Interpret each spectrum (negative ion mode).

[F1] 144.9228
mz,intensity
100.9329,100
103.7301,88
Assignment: Likely inorganic or metal-containing ion. A better scan would help confirm this. RT 665 s. Energy setting: 15.

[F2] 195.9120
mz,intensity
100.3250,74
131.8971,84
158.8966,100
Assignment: Composition C5HCl3NO-; not identified further. A better scan would help confirm this. Some main peaks are unassigned, so the spectrum may be mixed. RT 835 s. Energy setting: 15.

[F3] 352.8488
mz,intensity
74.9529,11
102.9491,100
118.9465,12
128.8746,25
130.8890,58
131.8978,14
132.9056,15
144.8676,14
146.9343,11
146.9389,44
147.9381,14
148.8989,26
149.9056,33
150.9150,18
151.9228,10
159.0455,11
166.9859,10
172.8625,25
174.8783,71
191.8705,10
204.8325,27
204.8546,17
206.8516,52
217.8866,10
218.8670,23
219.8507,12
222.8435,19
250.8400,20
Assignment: Likely inorganic or metal-containing ion. RT 824 s. Energy setting: 15.

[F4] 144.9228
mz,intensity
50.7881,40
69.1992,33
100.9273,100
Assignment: Likely inorganic or metal-containing ion. A better scan would help confirm this. RT 617 s. Energy setting: 15.

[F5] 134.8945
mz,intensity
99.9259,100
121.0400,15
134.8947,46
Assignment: Likely inorganic or metal-containing ion. A better scan would help confirm this. RT 717 s. Energy setting: 15.

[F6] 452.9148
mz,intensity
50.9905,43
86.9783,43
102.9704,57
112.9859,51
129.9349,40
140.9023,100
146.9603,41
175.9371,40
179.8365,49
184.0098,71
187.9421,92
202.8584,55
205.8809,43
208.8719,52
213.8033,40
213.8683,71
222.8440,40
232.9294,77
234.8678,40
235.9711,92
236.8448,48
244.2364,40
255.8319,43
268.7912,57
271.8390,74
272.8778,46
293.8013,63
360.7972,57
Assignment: Likely inorganic or metal-containing ion. A better scan would help confirm this. RT 805 s. Energy setting: 15.

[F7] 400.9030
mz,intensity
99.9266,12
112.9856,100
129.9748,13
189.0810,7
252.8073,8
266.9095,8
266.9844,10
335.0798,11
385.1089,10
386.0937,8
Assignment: Reads as salt cluster ion (C3H8O11F3P2NaK-). A better scan would help confirm this. RT 797 s. Energy setting: 15.

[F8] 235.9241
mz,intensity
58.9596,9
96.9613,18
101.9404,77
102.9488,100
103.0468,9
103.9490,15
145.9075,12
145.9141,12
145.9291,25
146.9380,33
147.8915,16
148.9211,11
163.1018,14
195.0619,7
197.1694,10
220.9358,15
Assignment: Likely inorganic or metal-containing ion. RT 816 s. Energy setting: 15.

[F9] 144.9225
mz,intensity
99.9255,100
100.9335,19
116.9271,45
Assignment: Likely metal adduct ion. RT 673 s. Energy setting: 15.

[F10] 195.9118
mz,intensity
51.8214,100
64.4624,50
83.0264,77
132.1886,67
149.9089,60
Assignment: Composition C5HCl3NO-; not identified further. A better scan would help confirm this. Some main peaks are unassigned, so the spectrum may be mixed. RT 829 s. Energy setting: 15.

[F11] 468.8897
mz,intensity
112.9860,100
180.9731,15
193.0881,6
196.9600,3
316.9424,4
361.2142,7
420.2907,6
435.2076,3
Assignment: Likely inorganic or metal-containing ion. A better scan would help confirm this. RT 793 s. Energy setting: 15.

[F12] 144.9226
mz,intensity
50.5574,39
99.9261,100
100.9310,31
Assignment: Likely metal adduct ion. A better scan would help confirm this. RT 633 s. Energy setting: 15.

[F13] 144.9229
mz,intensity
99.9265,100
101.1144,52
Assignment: Likely metal adduct ion. A better scan would help confirm this. RT 625 s. Energy setting: 15.

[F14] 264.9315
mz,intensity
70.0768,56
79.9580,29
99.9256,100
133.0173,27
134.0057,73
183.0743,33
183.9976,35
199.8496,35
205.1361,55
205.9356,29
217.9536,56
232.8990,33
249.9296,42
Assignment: Likely inorganic or metal-containing ion. A better scan would help confirm this. RT 725 s. Energy setting: 15.

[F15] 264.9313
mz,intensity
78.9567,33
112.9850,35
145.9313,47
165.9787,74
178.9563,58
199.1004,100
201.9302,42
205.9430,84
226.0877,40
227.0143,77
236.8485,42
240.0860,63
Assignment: Likely inorganic or metal-containing ion. A better scan would help confirm this. RT 782 s. Energy setting: 15.

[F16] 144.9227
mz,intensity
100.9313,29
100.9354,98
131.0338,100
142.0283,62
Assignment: Likely inorganic or metal-containing ion. A better scan would help confirm this. RT 657 s. Energy setting: 15.

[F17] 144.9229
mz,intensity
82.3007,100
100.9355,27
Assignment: Likely inorganic or metal-containing ion. A better scan would help confirm this. RT 721 s. Energy setting: 15.

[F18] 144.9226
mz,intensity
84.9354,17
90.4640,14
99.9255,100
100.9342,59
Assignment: Likely metal adduct ion. A better scan would help confirm this. RT 641 s. Energy setting: 15.

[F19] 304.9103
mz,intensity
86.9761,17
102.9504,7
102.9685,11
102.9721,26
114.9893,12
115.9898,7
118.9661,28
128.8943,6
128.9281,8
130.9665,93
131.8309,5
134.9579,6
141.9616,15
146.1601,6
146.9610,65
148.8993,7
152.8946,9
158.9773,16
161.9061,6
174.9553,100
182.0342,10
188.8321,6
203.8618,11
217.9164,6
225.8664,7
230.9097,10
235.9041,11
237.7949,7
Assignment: Likely inorganic or metal-containing ion. RT 807 s. Energy setting: 15.

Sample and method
Instrument: Waters SYNAPT G2-S
